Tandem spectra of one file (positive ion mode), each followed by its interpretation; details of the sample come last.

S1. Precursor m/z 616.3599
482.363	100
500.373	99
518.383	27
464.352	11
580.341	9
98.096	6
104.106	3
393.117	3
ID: Precursor loses H3PO4 to 518.383. Small ions: 98.096 C6H12N+. Eluted at 15.9 min.

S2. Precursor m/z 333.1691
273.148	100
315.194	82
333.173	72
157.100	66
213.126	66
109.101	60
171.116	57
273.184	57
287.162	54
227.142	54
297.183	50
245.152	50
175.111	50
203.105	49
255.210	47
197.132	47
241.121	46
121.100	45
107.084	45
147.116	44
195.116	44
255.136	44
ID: Ion formula C19H25O5+; adduct and structure open. Eluted at 16.1 min.

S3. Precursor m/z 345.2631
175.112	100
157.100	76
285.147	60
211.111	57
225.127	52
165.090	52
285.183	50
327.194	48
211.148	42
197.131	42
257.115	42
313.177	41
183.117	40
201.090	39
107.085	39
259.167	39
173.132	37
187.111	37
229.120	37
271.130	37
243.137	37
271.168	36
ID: Tentative composition C19H37O5+. Eluted at 16.4 min.

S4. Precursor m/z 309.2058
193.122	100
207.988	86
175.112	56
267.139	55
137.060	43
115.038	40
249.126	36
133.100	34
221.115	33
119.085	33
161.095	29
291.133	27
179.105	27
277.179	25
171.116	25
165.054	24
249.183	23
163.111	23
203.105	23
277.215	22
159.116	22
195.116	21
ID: Ion formula C18H29O4+; adduct and structure open. Eluted at 17.2 min.

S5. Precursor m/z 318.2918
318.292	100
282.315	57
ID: Tentative composition C19H41ClN+. Confidence 0.53. Eluted at 17.3 min.
Assigned peaks: 282.315 C19H40N+ loss of HCl; 318.292 C19H41ClN+ precursor

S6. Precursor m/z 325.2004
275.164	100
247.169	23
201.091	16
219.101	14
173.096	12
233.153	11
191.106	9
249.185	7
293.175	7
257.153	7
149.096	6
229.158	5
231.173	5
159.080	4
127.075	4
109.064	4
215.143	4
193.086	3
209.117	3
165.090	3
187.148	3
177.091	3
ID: Likely formula C18H28O5 ([M+H]+, ion C18H29O5+). Confidence 0.87. Eluted at 17.4 min.
Assigned peaks: 149.096 C10H13O+; 159.080 C11H11O+; 173.096 C12H13O+; 191.106 C12H15O2+; 229.158 C16H21O+ loss of C2H8O4; 231.173 C16H23O+ loss of C2H6O4; 233.153 C15H21O2+ loss of C3H8O3; 247.169 C16H23O2+ loss of C2H6O3; 249.185 C16H25O2+ loss of C2H4O3; 257.153 C17H21O2+ loss of CH8O3; 275.164 C17H23O3+ loss of CH6O2; 293.175 C17H25O4+ loss of CH4O

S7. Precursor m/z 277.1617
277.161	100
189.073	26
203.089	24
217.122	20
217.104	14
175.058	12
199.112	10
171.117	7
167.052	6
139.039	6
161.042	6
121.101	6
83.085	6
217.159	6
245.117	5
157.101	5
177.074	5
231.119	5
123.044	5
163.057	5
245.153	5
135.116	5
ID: Tentative composition C17H25OS+. Confidence 0.63. Eluted at 17.5 min.
Assigned peaks: 83.085 C6H11+; 121.101 C9H13+; 135.116 C10H15+; 157.101 C12H13+; 161.042 C10H9S+; 163.057 C10H11S+; 167.052 C9H11OS+; 171.117 C13H15+; 175.058 C11H11S+; 177.074 C11H13S+; 189.073 C12H13S+ loss of C5H12O; 199.112 C14H15O+ loss of C3H10S; 203.089 C13H15S+ loss of C4H10O; 217.104 C14H17S+ loss of C3H8O; 217.159 C15H21O+ loss of C2H4S; 231.119 C15H19S+ loss of C2H6O; 277.161 C17H25OS+ precursor

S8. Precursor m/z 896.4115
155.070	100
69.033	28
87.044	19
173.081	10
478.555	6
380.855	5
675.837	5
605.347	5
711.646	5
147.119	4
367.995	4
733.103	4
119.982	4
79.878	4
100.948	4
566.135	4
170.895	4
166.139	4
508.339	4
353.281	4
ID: Tentatively CC(O)CC(=O)OC(C)CC(=O)OC(C)CC(=O)OC(C)CC(=O)OC(C)CC(=O)OC(C)CC(=O)OC(C)CC(=O)OC(C)CC(=O)OC(C)CC(=O)OC(C)CC(=O)O (C40H62O21, [M+NH4]+). This scan alone may not settle the call. Confidence 0.69. Eluted at 17.7 min.
Candidates for C40H62O21 [M+NH4]+, with the chance of each: CC(O)CC(=O)OC(C)CC(=O)OC(C)CC(=O)OC(C)CC(=O)OC(C)CC(=O)OC(C)CC(=O)OC(C)CC(=O)OC(C)CC(=O)OC(C)CC(=O)OC(C)CC(=O)O, p=0.69; other, p=0.31
Assigned peaks: 69.033 C4H5O+; 87.044 C4H7O2+; 155.070 C8H11O3+; 173.081 C8H13O4+; 367.995 C6H10NO17+; 566.135 C21H28NO17+; 605.347 C37H49O7+

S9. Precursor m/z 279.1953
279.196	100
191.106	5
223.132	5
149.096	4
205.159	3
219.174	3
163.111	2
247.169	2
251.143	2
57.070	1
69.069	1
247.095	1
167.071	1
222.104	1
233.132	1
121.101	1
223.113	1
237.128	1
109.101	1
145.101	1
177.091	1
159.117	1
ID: Likely formula C17H26O3 ([M+H]+, ion C17H27O3+). Confidence 0.84. Eluted at 17.7 min.
Assigned peaks: 57.070 C4H9+; 69.069 C5H9+; 109.101 C8H13+; 121.101 C9H13+; 145.101 C11H13+; 149.096 C10H13O+; 159.117 C12H15+; 163.111 C11H15O+; 167.071 C9H11O3+; 177.091 C11H13O2+; 191.106 C12H15O2+ loss of C5H12O; 205.159 C14H21O+ loss of C3H6O2; 219.174 C15H23O+ loss of C2H4O2; 223.132 C13H19O3+ loss of C4H8; 247.169 C16H23O2+ loss of CH4O; 279.196 C17H27O3+ precursor

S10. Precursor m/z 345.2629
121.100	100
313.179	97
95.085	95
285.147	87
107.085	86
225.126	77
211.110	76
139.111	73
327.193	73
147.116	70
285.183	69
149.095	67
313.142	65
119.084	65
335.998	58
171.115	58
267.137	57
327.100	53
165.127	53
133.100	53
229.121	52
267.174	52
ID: Ion formula C19H37O5+; adduct and structure open. Eluted at 17.9 min.

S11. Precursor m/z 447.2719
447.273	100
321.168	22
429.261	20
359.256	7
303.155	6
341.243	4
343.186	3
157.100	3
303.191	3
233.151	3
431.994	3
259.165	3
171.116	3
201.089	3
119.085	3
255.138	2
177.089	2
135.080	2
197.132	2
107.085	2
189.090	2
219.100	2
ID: Tentative composition C24H40NaO6+. Confidence 0.60. Eluted at 18.2 min.
Assigned peaks: 107.085 C8H11+; 119.085 C9H11+; 135.080 C9H11O+; 171.116 C13H15+; 177.089 C9H14NaO2+; 189.090 C12H13O2+; 197.132 C15H17+; 201.089 C11H14NaO2+; 219.100 C11H16NaO3+; 233.151 C13H22NaO2+; 303.155 C16H24NaO4+; 303.191 C17H28NaO3+; 321.168 C16H26NaO5+; 341.243 C21H34NaO2+; 359.256 C21H36NaO3+ loss of C3H4O3; 429.261 C24H38NaO5+ loss of H2O; 447.273 C24H40NaO6+ precursor

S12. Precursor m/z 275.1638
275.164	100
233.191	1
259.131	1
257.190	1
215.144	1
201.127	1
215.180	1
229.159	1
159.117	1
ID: Tentative composition C17H23O3+. Confidence 0.79. Eluted at 18.4 min.
Assigned peaks: 159.117 C12H15+; 201.127 C14H17O+ loss of C3H6O2; 215.144 C15H19O+ loss of C2H4O2; 229.159 C16H21O+ loss of CH2O2; 259.131 C16H19O3+ loss of CH4; 275.164 C17H23O3+ precursor

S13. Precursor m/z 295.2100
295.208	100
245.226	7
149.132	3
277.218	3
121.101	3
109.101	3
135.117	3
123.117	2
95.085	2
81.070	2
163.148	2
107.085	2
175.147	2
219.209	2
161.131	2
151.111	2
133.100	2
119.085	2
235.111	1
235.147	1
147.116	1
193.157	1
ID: Small ions: 163.148 C12H19+, 149.132 C11H17+, 135.117 C10H15+, 123.117 C9H15+, 121.101 C9H13+, 119.085 C9H11+, 109.101 C8H13+, 107.085 C8H11+, 95.085 C7H11+, 81.070 C6H9+. Eluted at 18.6 min.

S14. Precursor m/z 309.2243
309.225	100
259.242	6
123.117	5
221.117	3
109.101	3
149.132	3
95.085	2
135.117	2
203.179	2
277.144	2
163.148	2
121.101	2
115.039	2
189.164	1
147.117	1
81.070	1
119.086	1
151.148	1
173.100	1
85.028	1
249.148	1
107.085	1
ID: Tentative composition C19H33OS+. Confidence 0.88. Eluted at 19.1 min.
Assigned peaks: 81.070 C6H9+; 95.085 C7H11+; 107.085 C8H11+; 109.101 C8H13+; 119.086 C9H11+; 121.101 C9H13+; 123.117 C9H15+; 135.117 C10H15+; 147.117 C11H15+; 149.132 C11H17+; 151.148 C11H19+; 163.148 C12H19+; 173.100 C9H17OS+; 189.164 C14H21+; 203.179 C15H23+; 259.242 C19H31+ loss of H2OS; 309.225 C19H33OS+ precursor

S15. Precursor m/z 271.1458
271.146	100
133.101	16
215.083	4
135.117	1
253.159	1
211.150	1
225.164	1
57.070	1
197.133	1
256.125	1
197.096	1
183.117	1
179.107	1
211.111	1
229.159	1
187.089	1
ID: Precursor loses C4H8 to 215.083. Small ions: 135.117 C10H15+, 133.101 C10H13+. Ranked ion formulas (unconfirmed): C14H24O3P+ (61% of fragment height). Eluted at 19.1 min.

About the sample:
Source given for the study: environmental samples
MS platform: Q Exactive
Preparation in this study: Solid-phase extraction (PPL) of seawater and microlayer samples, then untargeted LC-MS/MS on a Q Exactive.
Study design: Marine mesocosm experiment with a phytoplankton bloom, sampling dissolved organic matter, total organic matter, sea surface microlayer and filters over about six weeks. Runs are dated daily, so the design is a time course across sample types.
Sample: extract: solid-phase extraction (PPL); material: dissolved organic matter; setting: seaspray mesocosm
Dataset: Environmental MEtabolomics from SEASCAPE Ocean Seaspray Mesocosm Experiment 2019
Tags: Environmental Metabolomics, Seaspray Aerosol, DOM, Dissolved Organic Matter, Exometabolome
